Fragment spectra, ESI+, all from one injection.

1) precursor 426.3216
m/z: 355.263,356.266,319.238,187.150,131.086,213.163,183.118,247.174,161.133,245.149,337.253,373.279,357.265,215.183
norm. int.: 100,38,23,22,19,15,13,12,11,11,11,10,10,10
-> [M+NH4]+ of C24H40O5; a weak lead is cholic acid, CC(CCC(=O)O)C1CCC2C3C(O)CC4CC(O)CCC4(C)C3CC(O)C12C or something close to it. Class: Steroids and steroid derivatives. Confidence 0.65. Retention time: 5.5 min.
Ranked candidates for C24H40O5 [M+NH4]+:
- 32% cholic acid, CC(CCC(=O)O)C1CCC2C3C(O)CC4CC(O)CCC4(C)C3CC(O)C12C
- 12% Muricholic acid, CC(CCC(=O)O)C1CCC2C3C(O)C(O)C4CC(O)CCC4(C)C3CCC12C
- 4% 1,3,12-Trihydroxycholan-24-oic acid, CC(CCC(=O)O)C1CCC2C3CCC4CC(O)CC(O)C4(C)C3CC(O)C12C
- 4% CC(CCC(=O)O)C1CC(O)C2C3CCC4CC(O)CCC4(C)C3C(O)CC12C
- 3% 1beta,3alpha,7alpha-Trihydroxy-5beta-cholan-24-oic Acid, CC(CCC(=O)O)C1CCC2C3C(O)CC4CC(O)CC(O)C4(C)C3CCC12C
- 45% other
Annotated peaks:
- 131.086: C10H11+
- 161.133: C12H17+
- 213.163: C16H21+
- 337.253: C24H33O+ loss of H11NO4
- 355.263: C24H35O2+ loss of H9NO3

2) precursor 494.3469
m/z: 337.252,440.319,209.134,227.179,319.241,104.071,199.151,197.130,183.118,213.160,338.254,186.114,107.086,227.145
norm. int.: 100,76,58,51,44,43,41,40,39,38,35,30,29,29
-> Ion formula C28H48NO6+; adduct and structure open. Retention time: 5.6 min.

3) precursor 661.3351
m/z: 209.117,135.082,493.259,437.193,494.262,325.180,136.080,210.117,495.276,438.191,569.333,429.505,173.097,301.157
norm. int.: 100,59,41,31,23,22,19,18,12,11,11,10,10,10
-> Ion formula probably C39H49O9+. This scan alone may not settle the call. Confidence 0.80. Retention time: 6.2 min.
Ranked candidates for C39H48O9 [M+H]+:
- 32% CC(C)(c1ccc(OCC(O)CO)cc1)c1ccc(OCC(O)COc2ccc(C(C)(C)c3ccc(OCC(O)CO)cc3)cc2)cc1
- 4% COC(O)COc1ccc(C(C)(C)c2ccc(OCC(O)COc3ccc(C(C)(C)c4ccc(OCC(O)OC)cc4)cc3)cc2)cc1
- 64% other
Annotated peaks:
- 173.097: C12H13O+
- 209.117: C12H17O3+
- 301.157: C22H21O+
- 325.180: C21H25O3+
- 437.193: C26H29O6+
- 438.191: C22H30O9+•
- 493.259: C30H37O6+ loss of C9H12O3
- 495.276: C30H39O6+ loss of C9H10O3

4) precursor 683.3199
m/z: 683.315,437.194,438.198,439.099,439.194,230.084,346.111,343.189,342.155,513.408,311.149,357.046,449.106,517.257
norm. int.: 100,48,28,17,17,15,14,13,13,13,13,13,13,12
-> Ion formula probably C39H48NaO9+. Another ion of the same compound would help confirm this. Retention time: 6.2 min.

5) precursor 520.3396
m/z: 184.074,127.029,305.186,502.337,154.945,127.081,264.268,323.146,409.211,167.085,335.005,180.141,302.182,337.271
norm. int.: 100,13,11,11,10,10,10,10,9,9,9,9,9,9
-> C26H51NO7P+; most likely C26H50NO7P as [M+H]+. No structure assigned. Class: Glycerophospholipids. Confidence 0.81. Retention time: 6.5 min.
Annotated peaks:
- 167.085: C13H11+
- 264.268: C18H34N+
- 305.186: C15H30O4P+
- 337.271: C21H37O3+ loss of C5H14NO4P

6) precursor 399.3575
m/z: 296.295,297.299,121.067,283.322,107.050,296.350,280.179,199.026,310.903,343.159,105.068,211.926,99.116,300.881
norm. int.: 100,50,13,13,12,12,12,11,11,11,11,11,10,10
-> Ion formula probably C23H47N2O3+. Retention time: 6.7 min.

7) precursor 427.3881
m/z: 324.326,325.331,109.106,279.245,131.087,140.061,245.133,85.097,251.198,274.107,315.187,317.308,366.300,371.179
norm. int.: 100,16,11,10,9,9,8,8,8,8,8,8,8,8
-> C25H51N2O3+; most likely C25H50N2O3 as [M+H]+. No structure assigned. This scan alone may not settle the call. Confidence 0.77. Retention time: 7.3 min.
Ranked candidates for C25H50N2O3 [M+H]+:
- 35% carboxymethyl-dimethyl-[3-(octadecanoylamino)propyl]azanium, CCCCCCCCCCCCCCCCCC(=O)NCCC[N+](C)(C)CC(=O)[O-]
- 6% CC(C)CCCCCCCCCCCCCCC(=O)NCCC[N+](C)(C)CC(=O)[O-]
- 59% other
Annotated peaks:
- 324.326: C21H42NO+ loss of C4H9NO2

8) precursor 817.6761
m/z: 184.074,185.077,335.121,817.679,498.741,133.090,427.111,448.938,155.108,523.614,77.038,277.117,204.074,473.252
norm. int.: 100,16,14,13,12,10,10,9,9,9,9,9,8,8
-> A weak lead: PC O-38:2, C46H90NO7P, [M+NH4]+. This scan alone may not settle the call. Confidence 0.69. Retention time: 7.4 min.
Annotated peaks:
- 77.038: C6H5+
- 817.679: precursor

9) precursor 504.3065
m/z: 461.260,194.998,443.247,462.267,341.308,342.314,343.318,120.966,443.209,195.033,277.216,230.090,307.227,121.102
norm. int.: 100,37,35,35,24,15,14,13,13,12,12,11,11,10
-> Probably LPE 18:0, C23H48NO7P, as [M+Na]+. Confidence 0.74. Retention time: 7.4 min.
Annotated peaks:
- 230.090: C8H18NNaO3P+
- 277.216: C18H29O2+
- 343.318: C21H43O3+ loss of C2H5NNaO4P
- 461.260: C21H43NaO7P+ loss of C2H5N

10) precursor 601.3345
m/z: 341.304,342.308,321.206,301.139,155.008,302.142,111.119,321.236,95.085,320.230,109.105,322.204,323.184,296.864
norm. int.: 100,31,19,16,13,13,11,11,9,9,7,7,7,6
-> A weak lead: LPI 18:0, C27H53O12P, [M+H]+. Confidence 0.64. Retention time: 7.5 min.
Annotated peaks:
- 95.085: C7H11+
- 301.139: C11H26O7P+
- 321.206: C19H29O4+
- 323.184: C18H27O5+
- 341.304: C21H41O3+

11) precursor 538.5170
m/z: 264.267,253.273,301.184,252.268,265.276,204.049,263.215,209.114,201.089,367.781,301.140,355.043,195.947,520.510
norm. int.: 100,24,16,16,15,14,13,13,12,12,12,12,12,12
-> C34H68NO3+; most likely C34H67NO3 as [M+H]+. No structure assigned. Much of the strong signal is not assigned to this ion. Retention time: 7.6 min.

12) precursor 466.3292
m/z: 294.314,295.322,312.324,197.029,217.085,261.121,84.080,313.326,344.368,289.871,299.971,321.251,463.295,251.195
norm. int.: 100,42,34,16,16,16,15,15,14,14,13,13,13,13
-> Ion formula probably C23H49NO6P+. Retention time: 7.7 min.

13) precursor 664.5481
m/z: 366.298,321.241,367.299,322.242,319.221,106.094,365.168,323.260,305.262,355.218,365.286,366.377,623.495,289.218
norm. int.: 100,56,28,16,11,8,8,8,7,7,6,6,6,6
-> Ion formula probably C40H74NO6+. This scan alone may not settle the call. Confidence 0.79. Retention time: 7.8 min.
Annotated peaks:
- 289.218: C19H29O2+
- 321.241: C20H33O3+
- 365.286: C26H37O+
- 366.298: C22H40NO3+

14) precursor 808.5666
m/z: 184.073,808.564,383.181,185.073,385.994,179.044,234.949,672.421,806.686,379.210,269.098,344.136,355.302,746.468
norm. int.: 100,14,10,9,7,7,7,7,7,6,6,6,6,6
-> Ion formula probably C42H83NO11P+. Confidence 0.59. Retention time: 7.9 min.
Ranked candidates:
- 38% CCCCCCCCCCCCCCCC(=O)OCC(COP(=O)([O-])OCC[N+](C)(C)C)OC(=O)CCCCCCCC1OOC(CCCCCCCC)O1 as [M+H]+
- 5% CCCCCCCCCCCCCCCC(=O)OCC(COP(=O)(O)OCC[N+](C)(C)C)OC(=O)CCCCCCCC1OOOC1CCCCCCCC as [M]+
- 57% other
Annotated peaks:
- 184.073: C5H15NO4P+
- 234.949: C2H4O11P+
- 344.136: C15H22NO8+
- 379.210: C21H31O6+
- 808.564: precursor

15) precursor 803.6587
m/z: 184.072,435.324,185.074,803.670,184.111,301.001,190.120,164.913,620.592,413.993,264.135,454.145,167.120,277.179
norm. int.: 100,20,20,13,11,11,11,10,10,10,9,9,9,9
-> A weak lead: SM 40:1;O3, C45H91N2O7P, [M+H]+. This scan alone may not settle the call. Confidence 0.69. Retention time: 8.0 min.
Annotated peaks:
- 184.072: C5H15NO4P+
- 184.111: C13H14N+
- 264.135: C11H23NO4P+
- 277.179: C17H25O3+
- 803.670: precursor

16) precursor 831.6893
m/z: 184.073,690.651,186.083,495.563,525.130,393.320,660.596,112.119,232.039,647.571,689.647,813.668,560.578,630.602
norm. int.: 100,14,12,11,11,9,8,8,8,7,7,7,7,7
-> A weak lead: SM 42:0;O4, C47H97N2O8P, [M+H-H2O]+. This scan alone may not settle the call. Confidence 0.67. Retention time: 8.1 min.
Annotated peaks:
- 184.073: C5H15NO4P+
- 495.563: C33H71N2+
- 560.578: C38H74NO+
- 647.571: C38H80O5P+ loss of C9H16N2O2
- 690.651: C41H89NO4P+ loss of C6H7NO3

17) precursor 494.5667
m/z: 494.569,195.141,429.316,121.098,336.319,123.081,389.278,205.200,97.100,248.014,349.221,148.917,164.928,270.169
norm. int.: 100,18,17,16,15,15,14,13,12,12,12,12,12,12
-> Ion formula probably C34H72N+. This scan alone may not settle the call. Much of the strong signal is not assigned to this ion. Retention time: 8.1 min.

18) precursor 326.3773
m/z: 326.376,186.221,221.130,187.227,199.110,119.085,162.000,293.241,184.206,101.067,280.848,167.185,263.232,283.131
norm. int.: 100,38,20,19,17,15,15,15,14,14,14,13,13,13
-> By mass alone: 119.085 C9H11+. Retention time: 8.1 min.

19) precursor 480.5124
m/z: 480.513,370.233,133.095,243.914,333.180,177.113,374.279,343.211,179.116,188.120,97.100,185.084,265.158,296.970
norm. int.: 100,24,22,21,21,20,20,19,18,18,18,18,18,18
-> Ion formula probably C32H66NO+. This scan alone may not settle the call. Much of the strong signal is not assigned to this ion. Retention time: 8.2 min.

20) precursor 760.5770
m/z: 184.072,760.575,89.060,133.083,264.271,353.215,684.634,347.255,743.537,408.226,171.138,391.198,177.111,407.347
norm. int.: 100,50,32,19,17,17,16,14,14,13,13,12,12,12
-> By mass alone: 89.060 C4H9O2+. Retention time: 8.4 min.

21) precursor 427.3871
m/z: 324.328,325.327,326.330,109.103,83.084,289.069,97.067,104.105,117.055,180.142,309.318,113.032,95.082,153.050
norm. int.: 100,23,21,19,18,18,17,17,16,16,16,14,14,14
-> Ion formula probably C25H51N2O3+. Much of the strong signal is not assigned to this ion. Retention time: 8.4 min.

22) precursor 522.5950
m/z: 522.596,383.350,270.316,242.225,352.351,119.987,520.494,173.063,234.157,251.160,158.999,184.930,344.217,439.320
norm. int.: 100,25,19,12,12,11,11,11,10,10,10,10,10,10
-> Ion formula probably C36H76N+. This scan alone may not settle the call. Retention time: 8.6 min.

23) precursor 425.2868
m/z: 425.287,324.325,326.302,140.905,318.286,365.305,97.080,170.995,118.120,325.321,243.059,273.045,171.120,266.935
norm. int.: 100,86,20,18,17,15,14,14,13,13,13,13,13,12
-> Unassigned. Retention time: 8.7 min.

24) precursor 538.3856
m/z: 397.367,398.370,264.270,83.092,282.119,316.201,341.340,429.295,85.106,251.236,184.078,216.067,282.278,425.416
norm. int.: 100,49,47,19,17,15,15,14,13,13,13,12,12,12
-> Ion formula probably C27H57NO7P+. Retention time: 8.8 min.

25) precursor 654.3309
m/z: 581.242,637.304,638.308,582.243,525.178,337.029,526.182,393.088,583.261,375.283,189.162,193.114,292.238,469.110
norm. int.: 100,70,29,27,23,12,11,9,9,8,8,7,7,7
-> Ion formula probably C33H54NO8P2+. The call may need more than this one scan. Confidence 0.62. Retention time: 8.8 min.
Ranked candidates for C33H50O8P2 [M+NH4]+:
- 30% CC(C)(C)c1ccc(OP2(=O)OCC3(CO2)COP(=O)(Oc2ccc(C(C)(C)C)cc2C(C)(C)C)OC3)c(C(C)(C)C)c1
- 70% other
Annotated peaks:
- 189.162: C14H21+
- 393.088: C15H23O8P2+
- 525.178: C25H35O8P2+ loss of C8H19N
- 581.242: C29H43O8P2+ loss of C4H11N
- 637.304: C33H51O8P2+ loss of NH3

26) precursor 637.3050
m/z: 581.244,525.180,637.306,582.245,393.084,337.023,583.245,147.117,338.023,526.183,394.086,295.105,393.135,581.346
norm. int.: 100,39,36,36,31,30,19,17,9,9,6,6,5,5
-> Ion formula probably C33H51O8P2+. Confidence 0.58. Retention time: 8.8 min.
Ranked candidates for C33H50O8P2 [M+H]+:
- 47% CC(C)(C)c1ccc(OP2(=O)OCC3(CO2)COP(=O)(Oc2ccc(C(C)(C)C)cc2C(C)(C)C)OC3)c(C(C)(C)C)c1
- 53% other
Annotated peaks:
- 147.117: C11H15+
- 295.105: C8H25O7P2+
- 393.084: C15H23O8P2+
- 393.135: C20H27O4P2+
- 525.180: C25H35O8P2+ loss of C8H16
- 581.244: C29H43O8P2+ loss of C4H8
- 637.306: precursor

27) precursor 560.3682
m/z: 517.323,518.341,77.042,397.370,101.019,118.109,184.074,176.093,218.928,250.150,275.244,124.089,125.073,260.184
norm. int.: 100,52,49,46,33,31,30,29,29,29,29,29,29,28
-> Ion formula probably C27H56NNaO7P+. Retention time: 9.0 min.

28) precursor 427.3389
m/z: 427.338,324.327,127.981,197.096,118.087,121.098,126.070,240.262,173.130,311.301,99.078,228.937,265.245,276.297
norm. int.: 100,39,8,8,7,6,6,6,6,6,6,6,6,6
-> By mass alone: 118.087 C5H12NO2+. Retention time: 9.1 min.

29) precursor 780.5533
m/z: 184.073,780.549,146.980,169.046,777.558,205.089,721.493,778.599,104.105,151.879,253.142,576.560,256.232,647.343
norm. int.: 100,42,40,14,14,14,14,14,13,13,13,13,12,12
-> Probably PC 36:5, C44H78NO8P, as [M+H]+. Confidence 0.74. Retention time: 9.4 min.
Annotated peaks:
- 184.073: C5H15NO4P+
- 205.089: C15H11N+•
- 253.142: C14H21O4+
- 780.549: precursor

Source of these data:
Instrument: maXis
Study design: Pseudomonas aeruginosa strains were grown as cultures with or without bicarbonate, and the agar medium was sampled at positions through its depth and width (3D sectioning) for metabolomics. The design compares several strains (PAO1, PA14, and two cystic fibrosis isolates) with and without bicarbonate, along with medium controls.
This injection: run type: medium control
Data set: Bicarbonate and Pseudomonas 3D
Accession: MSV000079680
